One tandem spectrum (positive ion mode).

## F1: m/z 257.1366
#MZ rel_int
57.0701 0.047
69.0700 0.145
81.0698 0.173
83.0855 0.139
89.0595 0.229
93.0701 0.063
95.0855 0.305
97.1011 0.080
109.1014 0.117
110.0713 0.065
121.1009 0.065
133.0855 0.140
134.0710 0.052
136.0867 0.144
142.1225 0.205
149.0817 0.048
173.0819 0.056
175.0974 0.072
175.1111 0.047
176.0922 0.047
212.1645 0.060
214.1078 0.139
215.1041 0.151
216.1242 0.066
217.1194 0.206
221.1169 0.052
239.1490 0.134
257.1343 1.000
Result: Fragments with one fitting formula: 149.0817 C7H9N4+, 136.0867 C7H10N3+, 134.0710 C7H8N3+, 133.0855 C6H13O3+, 110.0713 C5H8N3+, 109.1014 C8H13+, 97.1011 C7H13+, 95.0855 C7H11+, 93.0701 C7H9+, 89.0595 C4H9O2+, 83.0855 C6H11+, 81.0698 C6H9+, 69.0700 C5H9+, 57.0701 C4H9+. tR 615 s.

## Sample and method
Source given for the study: built environment
MS platform: Q Exactive
Preparation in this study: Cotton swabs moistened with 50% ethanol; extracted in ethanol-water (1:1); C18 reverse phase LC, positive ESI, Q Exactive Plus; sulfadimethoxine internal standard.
Method: C18 positive ESI Q Exactive Plus
Extract: 50% ethanol
Study: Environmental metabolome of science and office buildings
